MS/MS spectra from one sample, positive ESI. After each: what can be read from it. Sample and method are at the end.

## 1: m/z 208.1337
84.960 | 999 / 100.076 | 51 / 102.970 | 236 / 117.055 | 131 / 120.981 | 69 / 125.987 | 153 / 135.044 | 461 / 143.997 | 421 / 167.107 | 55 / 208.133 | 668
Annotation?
Ion formula probably C12H18NO2+. Another ion of the same compound would help confirm this. Some main peaks are unassigned, so the spectrum may be mixed. It comes off at 7.3 min.

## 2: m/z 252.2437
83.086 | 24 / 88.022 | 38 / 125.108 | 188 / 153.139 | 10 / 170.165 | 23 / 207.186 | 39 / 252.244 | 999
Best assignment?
Fragment formulas: 207.186 C13H23N2+, 125.108 C7H13N2+, 83.086 C6H11+. Tentatively 2,3-dicyclohexyl-1,1-dimethylguanidine, CN(C)C(=NC1CCCCC1)NC1CCCCC1 (C15H29N3, [M+H]+). It comes off at 7.5 min.
Candidates for C15H29N3 [M+H]+, with the chance of each: 2,3-dicyclohexyl-1,1-dimethylguanidine, CN(C)C(=NC1CCCCC1)NC1CCCCC1 0.51 | none of these 0.49

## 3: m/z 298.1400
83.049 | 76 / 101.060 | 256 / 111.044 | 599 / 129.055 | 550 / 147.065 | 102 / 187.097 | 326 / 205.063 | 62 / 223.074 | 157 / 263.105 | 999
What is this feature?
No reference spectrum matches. Formula: undetermined. Small ions: 147.065 C6H11O4+, 129.055 C6H9O3+, 111.044 C6H7O2+, 101.060 C5H9O2+, 83.049 C5H7O+. It comes off at 7.4 min.

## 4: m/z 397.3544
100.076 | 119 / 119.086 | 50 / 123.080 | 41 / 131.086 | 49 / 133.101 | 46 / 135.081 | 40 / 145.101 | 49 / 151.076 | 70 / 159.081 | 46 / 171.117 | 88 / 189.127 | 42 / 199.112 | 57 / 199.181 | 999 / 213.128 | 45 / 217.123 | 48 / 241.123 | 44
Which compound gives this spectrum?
The ion at 199.181 would be the monomer if this is a proton-bound dimer. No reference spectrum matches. Ranked ion formulas (unconfirmed): C22H45N4O2+ (96% of fragment height). Small ions: 171.117 C13H15+, 151.076 C9H11O2+, 119.086 C9H11+, 100.076 C5H10NO+. It comes off at 7.5 min.

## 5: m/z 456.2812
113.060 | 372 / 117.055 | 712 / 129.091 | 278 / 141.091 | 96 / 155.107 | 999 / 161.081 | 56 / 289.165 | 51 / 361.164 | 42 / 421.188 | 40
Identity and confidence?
Fragments: 155.107 C9H15O2+, 129.091 C7H13O2+, 117.055 C5H9O3+, 113.060 C6H9O2+. Ion formula probably C20H42NO10+. It comes off at 7.4 min.

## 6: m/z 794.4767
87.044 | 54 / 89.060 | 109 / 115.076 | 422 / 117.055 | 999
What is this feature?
Main product ions: 117.055 C5H9O3+, 115.076 C6H11O2+, 89.060 C4H9O2+. Ion formula probably C35H72NO18+. It comes off at 7.5 min.

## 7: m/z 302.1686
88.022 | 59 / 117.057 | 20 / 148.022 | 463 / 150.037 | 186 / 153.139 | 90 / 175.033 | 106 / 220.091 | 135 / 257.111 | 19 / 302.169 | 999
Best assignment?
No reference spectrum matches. Ranked ion formulas (unconfirmed): C17H24N3S+ (100% of fragment height). Top candidate: [M+H]+ of C17H23N3S. Under C17H24N3S+: fragment formulas: 220.091 C11H14N3S+, 175.033 C9H7N2S+, 153.139 C9H17N2+, 150.037 C8H8NS+, 148.022 C8H6NS+, 88.022 C3H6NS+. It comes off at 7.5 min.

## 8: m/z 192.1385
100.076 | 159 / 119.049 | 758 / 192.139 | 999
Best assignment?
Tentatively DEET, CCN(CC)C(=O)c1cccc(C)c1 (C12H17NO, [M+H]+). It comes off at 7.4 min.
Candidates for C12H17NO [M+H]+, with the chance of each: DEET, CCN(CC)C(=O)c1cccc(C)c1 0.52 | none of these 0.48

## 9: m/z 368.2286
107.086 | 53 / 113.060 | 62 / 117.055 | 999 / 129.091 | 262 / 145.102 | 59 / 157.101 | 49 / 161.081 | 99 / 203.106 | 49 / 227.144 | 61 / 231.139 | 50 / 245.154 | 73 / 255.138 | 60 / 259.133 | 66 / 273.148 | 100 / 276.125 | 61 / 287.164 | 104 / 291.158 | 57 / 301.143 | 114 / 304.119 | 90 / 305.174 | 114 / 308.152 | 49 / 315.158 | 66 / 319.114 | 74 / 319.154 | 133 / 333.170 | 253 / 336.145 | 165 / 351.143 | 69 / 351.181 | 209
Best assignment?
Assigned ions: 161.081 C7H13O4+, 129.091 C7H13O2+, 117.055 C5H9O3+, 113.060 C6H9O2+. Ion formula probably C16H34NO8+. It comes off at 7.5 min.

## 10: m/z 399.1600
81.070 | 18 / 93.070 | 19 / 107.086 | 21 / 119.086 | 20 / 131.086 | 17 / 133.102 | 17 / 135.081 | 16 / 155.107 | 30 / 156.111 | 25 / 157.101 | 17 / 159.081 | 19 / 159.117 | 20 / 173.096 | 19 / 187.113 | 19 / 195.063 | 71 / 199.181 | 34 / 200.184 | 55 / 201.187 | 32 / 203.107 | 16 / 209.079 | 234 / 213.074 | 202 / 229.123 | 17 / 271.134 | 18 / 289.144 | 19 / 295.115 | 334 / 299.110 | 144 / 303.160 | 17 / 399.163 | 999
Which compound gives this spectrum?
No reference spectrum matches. Formula: undetermined. Small ions: 159.117 C12H15+, 155.107 C9H15O2+, 119.086 C9H11+, 107.086 C8H11+, 93.070 C7H9+. It comes off at 7.5 min.

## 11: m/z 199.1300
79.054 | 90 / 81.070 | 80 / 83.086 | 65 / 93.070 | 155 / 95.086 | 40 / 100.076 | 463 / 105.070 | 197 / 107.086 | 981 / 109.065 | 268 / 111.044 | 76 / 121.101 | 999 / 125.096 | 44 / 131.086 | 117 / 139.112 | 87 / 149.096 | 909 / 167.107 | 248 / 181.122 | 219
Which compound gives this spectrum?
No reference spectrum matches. Formula: undetermined. It comes off at 7.5 min.

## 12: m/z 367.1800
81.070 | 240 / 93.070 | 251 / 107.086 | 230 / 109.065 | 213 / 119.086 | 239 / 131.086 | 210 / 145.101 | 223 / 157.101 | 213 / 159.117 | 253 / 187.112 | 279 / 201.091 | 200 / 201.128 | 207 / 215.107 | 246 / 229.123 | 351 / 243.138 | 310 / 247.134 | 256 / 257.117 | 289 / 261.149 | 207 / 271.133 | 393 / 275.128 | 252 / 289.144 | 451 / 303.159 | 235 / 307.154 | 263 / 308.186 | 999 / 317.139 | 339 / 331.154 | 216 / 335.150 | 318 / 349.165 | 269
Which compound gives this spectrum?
Reads as calcium adduct ion (CaC18H31O5+). It comes off at 7.4 min.

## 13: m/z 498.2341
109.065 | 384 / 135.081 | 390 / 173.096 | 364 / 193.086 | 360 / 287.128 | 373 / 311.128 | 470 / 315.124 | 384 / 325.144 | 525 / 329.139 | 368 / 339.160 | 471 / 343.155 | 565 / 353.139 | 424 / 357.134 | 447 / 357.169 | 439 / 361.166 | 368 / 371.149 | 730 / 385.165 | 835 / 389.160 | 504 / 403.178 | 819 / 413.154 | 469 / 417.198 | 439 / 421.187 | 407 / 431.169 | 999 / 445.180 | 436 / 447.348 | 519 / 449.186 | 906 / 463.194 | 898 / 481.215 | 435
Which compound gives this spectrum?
Fragments: 389.160 C21H25O7+, 385.165 C22H25O6+, 371.149 C21H23O6+, 339.160 C21H23O4+. Composition C24H36NO10+; not identified further. It comes off at 7.4 min.

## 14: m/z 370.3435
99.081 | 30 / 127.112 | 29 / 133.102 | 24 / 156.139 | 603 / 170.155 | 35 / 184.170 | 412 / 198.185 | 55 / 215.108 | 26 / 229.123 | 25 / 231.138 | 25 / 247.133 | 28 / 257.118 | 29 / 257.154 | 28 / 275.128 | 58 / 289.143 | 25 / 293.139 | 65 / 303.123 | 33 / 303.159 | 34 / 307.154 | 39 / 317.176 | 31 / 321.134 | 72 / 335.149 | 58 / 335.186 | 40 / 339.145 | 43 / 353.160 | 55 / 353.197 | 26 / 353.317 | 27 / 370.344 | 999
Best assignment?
Assigned ions: 198.185 C12H24NO+, 184.170 C11H22NO+, 156.139 C9H18NO+. C21H44N3O2+; most likely C21H43N3O2 as [M+H]+. No structure assigned. It comes off at 7.5 min.

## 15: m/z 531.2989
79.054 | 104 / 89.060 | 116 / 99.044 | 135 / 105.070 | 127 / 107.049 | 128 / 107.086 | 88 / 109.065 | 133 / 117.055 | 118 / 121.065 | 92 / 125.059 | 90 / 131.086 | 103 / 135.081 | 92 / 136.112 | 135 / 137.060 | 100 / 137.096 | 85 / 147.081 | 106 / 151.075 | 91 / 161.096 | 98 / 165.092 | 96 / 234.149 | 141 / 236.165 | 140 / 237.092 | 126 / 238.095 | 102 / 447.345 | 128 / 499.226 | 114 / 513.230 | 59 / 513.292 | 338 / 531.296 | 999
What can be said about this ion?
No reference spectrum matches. Formula: undetermined. Small ions: 136.112 C9H14N+, 109.065 C7H9O+, 107.049 C7H7O+, 105.070 C8H9+, 99.044 C5H7O2+. It comes off at 7.3 min.

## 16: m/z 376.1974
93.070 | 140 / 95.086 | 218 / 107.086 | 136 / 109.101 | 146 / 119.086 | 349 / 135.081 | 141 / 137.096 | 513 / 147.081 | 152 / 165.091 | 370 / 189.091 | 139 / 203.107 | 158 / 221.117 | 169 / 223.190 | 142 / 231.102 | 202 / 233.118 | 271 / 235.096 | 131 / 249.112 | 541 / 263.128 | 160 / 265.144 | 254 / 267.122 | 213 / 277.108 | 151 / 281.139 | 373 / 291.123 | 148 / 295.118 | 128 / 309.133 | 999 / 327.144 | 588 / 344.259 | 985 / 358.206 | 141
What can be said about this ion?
Ion formula probably C17H30NO8+. Another ion of the same compound would help confirm this. It comes off at 7.3 min.

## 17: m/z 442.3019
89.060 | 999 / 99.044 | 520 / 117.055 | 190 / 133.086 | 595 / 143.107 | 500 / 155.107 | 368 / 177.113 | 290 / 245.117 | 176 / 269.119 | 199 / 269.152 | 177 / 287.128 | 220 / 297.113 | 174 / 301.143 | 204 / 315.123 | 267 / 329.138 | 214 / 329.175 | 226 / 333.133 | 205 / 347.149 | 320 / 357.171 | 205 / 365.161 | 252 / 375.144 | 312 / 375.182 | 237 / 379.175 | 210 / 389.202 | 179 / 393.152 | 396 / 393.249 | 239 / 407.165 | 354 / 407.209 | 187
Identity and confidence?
Fragments: 133.086 C6H13O3+, 89.060 C4H9O2+. C20H44NO9+; most likely C20H40O9 as [M+NH4]+. No structure assigned. Some main peaks are unassigned, so the spectrum may be mixed. It comes off at 7.3 min.

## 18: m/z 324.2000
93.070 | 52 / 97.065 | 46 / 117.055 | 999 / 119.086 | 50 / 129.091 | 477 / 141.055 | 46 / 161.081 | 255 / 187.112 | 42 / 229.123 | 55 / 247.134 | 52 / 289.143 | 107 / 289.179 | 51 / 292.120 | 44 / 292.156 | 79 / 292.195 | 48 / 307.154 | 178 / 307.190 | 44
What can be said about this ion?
Composition C18H30NO2S+; not identified further. This scan alone may not settle the call. Some main peaks are unassigned, so the spectrum may be mixed. It comes off at 7.5 min.

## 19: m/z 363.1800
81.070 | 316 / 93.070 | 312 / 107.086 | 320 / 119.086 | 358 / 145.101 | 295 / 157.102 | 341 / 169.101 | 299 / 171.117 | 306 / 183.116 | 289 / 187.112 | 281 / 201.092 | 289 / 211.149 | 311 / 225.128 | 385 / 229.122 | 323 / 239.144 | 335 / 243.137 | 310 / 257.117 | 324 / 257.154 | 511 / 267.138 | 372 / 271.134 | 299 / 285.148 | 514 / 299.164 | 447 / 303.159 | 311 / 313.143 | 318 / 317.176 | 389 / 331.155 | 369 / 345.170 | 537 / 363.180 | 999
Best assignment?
Assigned ions: 345.170 C20H25O5+, 285.148 C18H21O3+, 257.154 C17H21O2+. C20H27O6+; most likely C20H26O6 as [M+H]+. No structure assigned. It comes off at 7.5 min.

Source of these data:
Source given for the study: environmental samples
Mass spectrometer: Q Exactive
Setting: coral reef, Moorea
Material: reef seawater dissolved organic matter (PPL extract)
Extract: solid-phase extraction (PPL)
Dataset: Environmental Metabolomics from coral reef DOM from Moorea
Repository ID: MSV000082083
